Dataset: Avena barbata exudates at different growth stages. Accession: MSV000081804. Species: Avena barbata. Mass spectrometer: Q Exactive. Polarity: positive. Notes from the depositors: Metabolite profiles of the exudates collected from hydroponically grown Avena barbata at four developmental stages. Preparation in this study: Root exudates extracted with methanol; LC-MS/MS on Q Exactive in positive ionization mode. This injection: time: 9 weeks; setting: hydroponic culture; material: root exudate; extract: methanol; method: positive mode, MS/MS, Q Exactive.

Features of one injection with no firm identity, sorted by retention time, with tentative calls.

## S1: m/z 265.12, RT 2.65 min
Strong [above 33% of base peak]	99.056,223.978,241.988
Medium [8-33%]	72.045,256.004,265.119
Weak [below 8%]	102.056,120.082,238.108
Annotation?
Low-mass fragments fit 120.082 C8H10N+, 99.056 C4H7N2O+, 72.045 C3H6NO+.

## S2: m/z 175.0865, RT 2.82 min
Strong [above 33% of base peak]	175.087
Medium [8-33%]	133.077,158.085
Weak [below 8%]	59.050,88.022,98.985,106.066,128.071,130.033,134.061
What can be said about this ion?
Low-mass fragments fit 133.077 C8H9N2+, 106.066 C7H8N+.

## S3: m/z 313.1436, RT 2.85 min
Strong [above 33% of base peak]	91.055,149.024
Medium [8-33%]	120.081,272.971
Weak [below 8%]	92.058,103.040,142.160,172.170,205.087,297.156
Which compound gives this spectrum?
Low-mass fragments fit 172.170 C10H22NO+, 142.160 C9H20N+, 120.081 C8H10N+, 91.055 C7H7+. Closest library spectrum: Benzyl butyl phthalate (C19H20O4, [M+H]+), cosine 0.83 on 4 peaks; too weak to name it.

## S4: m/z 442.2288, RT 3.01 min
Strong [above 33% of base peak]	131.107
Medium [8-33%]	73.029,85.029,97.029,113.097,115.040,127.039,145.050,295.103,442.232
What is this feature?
Low-mass fragments fit 131.107 C7H15O2+, 127.039 C6H7O3+, 115.040 C5H7O3+, 113.097 C7H13O+, 97.029 C5H5O2+, 85.029 C4H5O2+, 73.029 C3H5O2+.

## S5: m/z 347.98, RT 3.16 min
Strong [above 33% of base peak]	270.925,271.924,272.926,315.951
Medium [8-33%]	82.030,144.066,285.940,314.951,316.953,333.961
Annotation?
Likely inorganic or metal-containing ion.

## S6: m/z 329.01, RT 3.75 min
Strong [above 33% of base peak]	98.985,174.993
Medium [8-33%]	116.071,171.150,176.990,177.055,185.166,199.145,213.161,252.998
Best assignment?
Low-mass fragments fit 116.071 C5H10NO2+.

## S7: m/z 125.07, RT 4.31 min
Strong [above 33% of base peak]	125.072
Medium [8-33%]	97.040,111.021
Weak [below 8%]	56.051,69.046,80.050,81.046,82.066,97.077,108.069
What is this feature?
Low-mass fragments fit 97.040 C4H5N2O+, 82.066 C5H8N+, 81.046 C4H5N2+, 80.050 C5H6N+.

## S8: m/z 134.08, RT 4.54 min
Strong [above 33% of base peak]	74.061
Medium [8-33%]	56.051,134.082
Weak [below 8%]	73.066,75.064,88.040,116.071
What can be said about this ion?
Low-mass fragments fit 116.071 C5H10NO2+, 88.040 C3H6NO2+.

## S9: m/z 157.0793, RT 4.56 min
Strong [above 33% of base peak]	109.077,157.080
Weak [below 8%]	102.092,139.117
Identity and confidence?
Low-mass fragments fit 109.077 C6H9N2+.

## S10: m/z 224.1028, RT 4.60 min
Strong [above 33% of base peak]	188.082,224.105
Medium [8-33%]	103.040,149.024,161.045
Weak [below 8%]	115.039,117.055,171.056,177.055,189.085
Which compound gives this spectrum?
Low-mass fragments fit 117.055 C5H9O3+, 115.039 C5H7O3+, 103.040 C4H7O3+.

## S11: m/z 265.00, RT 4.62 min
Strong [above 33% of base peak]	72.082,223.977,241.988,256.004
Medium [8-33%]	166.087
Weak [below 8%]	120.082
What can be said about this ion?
No annotation.

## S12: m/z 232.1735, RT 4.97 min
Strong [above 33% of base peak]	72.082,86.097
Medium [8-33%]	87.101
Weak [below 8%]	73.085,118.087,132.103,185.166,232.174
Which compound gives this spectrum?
Tentatively ValylIsoleucine, CCC(C)C(NC(=O)C(N)C(C)C)C(=O)O or a related isomer (C11H22N2O3, [M+H]+). Class: Carboxylic acids and derivatives. The selected precursor is its M+1 isotope peak.

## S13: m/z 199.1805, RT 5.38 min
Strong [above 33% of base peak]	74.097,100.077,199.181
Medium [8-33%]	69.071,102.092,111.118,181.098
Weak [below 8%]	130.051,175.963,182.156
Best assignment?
Low-mass fragments fit 111.118 C8H15+, 102.092 C5H12NO+, 100.077 C5H10NO+, 74.097 C4H12N+.

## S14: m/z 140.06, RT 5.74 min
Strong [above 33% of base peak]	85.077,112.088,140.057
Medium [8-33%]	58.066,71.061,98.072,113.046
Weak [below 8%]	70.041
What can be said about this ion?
Low-mass fragments fit 71.061 C3H7N2+.

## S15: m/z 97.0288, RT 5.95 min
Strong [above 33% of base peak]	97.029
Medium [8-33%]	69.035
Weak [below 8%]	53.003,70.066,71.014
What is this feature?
Not annotated.
